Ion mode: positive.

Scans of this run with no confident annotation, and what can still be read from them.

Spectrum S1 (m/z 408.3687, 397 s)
{"mass": [71.0860, 89.0598, 90.0632, 107.0704, 133.0863, 151.0967, 177.1127, 195.1232, 196.1273], "i": [4, 100, 3, 7, 48, 7, 5, 66, 5], "ann": ["", "", "", "C4H11O3+", "", "C6H15O4+", "", "C8H19O5+", ""]}
Result: [M+NH4]+ of C22H46O5; a weak lead is 2-[2-[2-(2-tetradecoxyethoxy)ethoxy]ethoxy]ethanol, CCCCCCCCCCCCCCOCCOCCOCCOCCO or something close to it. Likely class: Organooxygen compounds. (p = 0.64).
Chance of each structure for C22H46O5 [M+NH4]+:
- 2-[2-[2-(2-tetradecoxyethoxy)ethoxy]ethoxy]ethanol, CCCCCCCCCCCCCCOCCOCCOCCOCCO 64%
- not listed 36%

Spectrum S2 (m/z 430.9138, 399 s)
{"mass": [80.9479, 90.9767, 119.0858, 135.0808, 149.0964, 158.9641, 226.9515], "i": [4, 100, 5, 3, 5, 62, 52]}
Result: Reads as salt cluster ion (C6H6O12Na7+). (p = 0.84)

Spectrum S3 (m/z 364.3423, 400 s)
{"mass": [89.0598, 90.0631, 90.9767, 107.0704, 133.0862, 151.0967, 152.1001, 184.8893], "i": [84, 4, 5, 4, 13, 100, 8, 3], "ann": ["", "", "", "C4H11O3+", "", "C6H15O4+", "", ""]}
Result: [M+NH4]+ of C20H42O4; a weak lead is 2-[2-(2-tetradecoxyethoxy)ethoxy]ethanol, CCCCCCCCCCCCCCOCCOCCOCCO or something close to it. Likely class: Organooxygen compounds. (p = 0.52).
Chance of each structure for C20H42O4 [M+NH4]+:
- 2-[2-(2-tetradecoxyethoxy)ethoxy]ethanol, CCCCCCCCCCCCCCOCCOCCOCCO 52%
- 2-[2-(2-tetradecan-2-yloxyethoxy)ethoxy]ethanol, CCCCCCCCCCCCC(C)OCCOCCOCCO 5%
- not listed 43%

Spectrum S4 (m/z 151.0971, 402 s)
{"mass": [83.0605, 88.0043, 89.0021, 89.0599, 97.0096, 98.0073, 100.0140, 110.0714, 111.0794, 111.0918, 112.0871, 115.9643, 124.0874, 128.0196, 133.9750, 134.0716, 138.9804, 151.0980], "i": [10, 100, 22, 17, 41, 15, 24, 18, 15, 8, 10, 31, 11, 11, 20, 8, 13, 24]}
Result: Mass differences fit HCN to 124.0874. Fragments with one fitting formula: 134.0716 C7H8N3+, 124.0874 C6H10N3+, 112.0871 C5H10N3+, 110.0714 C5H8N3+, 89.0599 C4H9O2+, 83.0605 C4H7N2+. Commonly read as 110.0714 (histidine immonium), 89.0599 (polyethylene glycol unit), though other structures fit. No confident formula. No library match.

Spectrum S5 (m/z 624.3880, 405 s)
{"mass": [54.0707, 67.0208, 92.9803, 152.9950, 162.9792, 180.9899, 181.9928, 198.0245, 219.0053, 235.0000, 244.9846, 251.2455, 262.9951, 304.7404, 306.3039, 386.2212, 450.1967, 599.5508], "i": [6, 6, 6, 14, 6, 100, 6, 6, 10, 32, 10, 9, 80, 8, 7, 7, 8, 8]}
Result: Candidate ion formulas, none certain: C30H59NO10P+ (score 0.62, explains 63%). Top candidate: [M+H]+ of C30H58NO10P. Assuming C30H59NO10P+: main product ions: 262.9951 C8H8O8P+, 244.9846 C8H6O7P+, 235.0000 C7H8O7P+, 219.0053 C7H8O6P+, 180.9899 C4H6O6P+, 162.9792 C4H4O5P+, 152.9950 C3H6O5P+. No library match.

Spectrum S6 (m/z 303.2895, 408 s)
{"mass": [57.0704, 58.0738, 59.0496, 71.0858, 71.9285, 72.0892, 85.1013, 90.9767, 121.1423, 123.0811, 124.8286, 139.1119, 162.9068, 184.8896, 248.7358], "i": [79, 6, 14, 63, 3, 5, 43, 100, 4, 3, 3, 3, 5, 4, 4], "ann": ["C4H9+", "", "C3H7O+", "C5H11+", "", "", "C6H13+", "", "", "", "", "", "", "", ""]}
Result: Composition C18H39O3+; not identified further. Likely class: Organooxygen compounds. (p = 0.99)

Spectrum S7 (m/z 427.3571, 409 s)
{"mass": [55.0547, 57.0704, 69.0702, 81.0701, 83.0857, 95.0855, 97.1013, 109.1016, 111.1170, 149.0963, 151.0751, 163.1119, 165.0912, 166.0946, 177.0911, 191.1070, 205.1225, 427.3564], "i": [4, 5, 29, 5, 9, 5, 7, 3, 5, 10, 3, 6, 100, 11, 6, 4, 10, 5], "ann": ["", "C4H9+", "C5H9+", "C6H9+", "C6H11+", "C7H11+", "C7H13+", "", "C8H15+", "C10H13O+", "", "C11H15O+", "C10H13O2+", "", "C11H13O2+", "", "C13H17O2+", "C29H47O2+ precursor"]}
Result: Ion C29H47O2+, likely [M+H]+ of C29H46O2; structure open. Likely class: Prenol lipids. (p = 0.83).
Chance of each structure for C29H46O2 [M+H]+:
- CC(C)=CCCC(C)=CCCC(C)CCCC1(C)CCc2c(C)c(O)c(C)c(C)c2O1 49%
- not listed 51%

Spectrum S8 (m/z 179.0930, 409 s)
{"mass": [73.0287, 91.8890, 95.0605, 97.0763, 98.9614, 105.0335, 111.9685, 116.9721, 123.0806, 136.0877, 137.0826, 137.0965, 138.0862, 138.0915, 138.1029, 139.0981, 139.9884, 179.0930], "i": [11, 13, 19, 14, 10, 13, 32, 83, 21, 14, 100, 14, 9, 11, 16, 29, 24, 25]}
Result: Tentative composition C8H11N4O+.

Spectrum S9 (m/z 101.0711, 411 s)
{"mass": [59.0609, 60.0449, 101.0711], "i": [100, 16, 6], "ann": ["C2H7N2+ (C2H2O lost)", "C2H6NO+ (C2H3N lost)", "C4H9N2O+ precursor"]}
Result: Ion C4H9N2O+, likely [M+H]+ of C4H8N2O; structure open. Likely class: Carboxylic acids and derivatives. (p = 0.82).
Chance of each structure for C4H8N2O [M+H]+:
- N-(1-aminoethylidene)acetamide, CC(=O)N=C(C)N 20%
- N-(methyliminomethyl)acetamide, CN=CNC(C)=O 5%
- not listed 75%

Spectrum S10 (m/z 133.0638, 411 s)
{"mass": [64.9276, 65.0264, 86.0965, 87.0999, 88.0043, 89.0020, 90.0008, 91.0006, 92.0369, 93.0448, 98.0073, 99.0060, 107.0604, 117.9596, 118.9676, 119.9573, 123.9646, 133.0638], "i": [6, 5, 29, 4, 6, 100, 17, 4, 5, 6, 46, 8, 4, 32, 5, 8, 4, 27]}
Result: Fragments with one fitting formula: 93.0448 C5H5N2+, 86.0965 C5H12N+. Commonly read as 86.0965 (leucine or isoleucine immonium), though other structures fit. No confident formula. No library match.

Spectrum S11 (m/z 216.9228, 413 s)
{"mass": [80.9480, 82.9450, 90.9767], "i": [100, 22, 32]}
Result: Reads as salt cluster ion (C2O2ClF3Na3+). (p = 0.97)

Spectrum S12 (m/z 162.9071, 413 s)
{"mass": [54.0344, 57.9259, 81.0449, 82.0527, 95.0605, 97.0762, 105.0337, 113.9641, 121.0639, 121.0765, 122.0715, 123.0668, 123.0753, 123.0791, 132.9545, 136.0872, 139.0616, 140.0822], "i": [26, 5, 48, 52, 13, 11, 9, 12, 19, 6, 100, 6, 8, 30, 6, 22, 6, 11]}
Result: No confident formula. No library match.

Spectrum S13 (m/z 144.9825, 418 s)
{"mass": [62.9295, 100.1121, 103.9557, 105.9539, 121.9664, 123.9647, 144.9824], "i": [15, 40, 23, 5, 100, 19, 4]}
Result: Likely inorganic or metal-containing ion. (p = 0.80)

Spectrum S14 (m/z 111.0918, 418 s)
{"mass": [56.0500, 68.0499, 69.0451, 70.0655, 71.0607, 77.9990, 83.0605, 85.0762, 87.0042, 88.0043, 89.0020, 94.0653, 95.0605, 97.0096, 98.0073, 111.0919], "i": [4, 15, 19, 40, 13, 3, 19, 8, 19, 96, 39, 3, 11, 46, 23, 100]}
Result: Composition C6H11N2+; not identified further.

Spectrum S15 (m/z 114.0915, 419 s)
{"mass": [54.0343, 55.0547, 56.0500, 58.0656, 59.0370, 69.0451, 69.0702, 70.0655, 72.0811, 73.0763, 74.0966, 79.0544, 83.0605, 95.0605, 96.0808, 97.0649, 97.0761, 114.0916], "i": [2, 2, 6, 2, 2, 2, 5, 9, 16, 17, 3, 7, 18, 3, 9, 2, 4, 100], "ann": ["C3H4N+ (C3H8O lost)", "C4H7+ (C2H5NO lost)", "C3H6N+ (C3H6O lost)", "C3H8N+ (C3H4O lost)", "", "", "C5H9+ (CH3NO lost)", "C4H8N+ (C2H4O lost)", "C4H10N+ (C2H2O lost)", "", "", "C6H7+ (H2O + NH3 lost)", "", "", "C6H10N+ (H2O lost)", "C6H9O+ (NH3 lost)", "", "C6H12NO+ precursor"]}
Result: Ion C6H12NO+, likely [M+H]+ of C6H11NO; structure open. (p = 0.77)
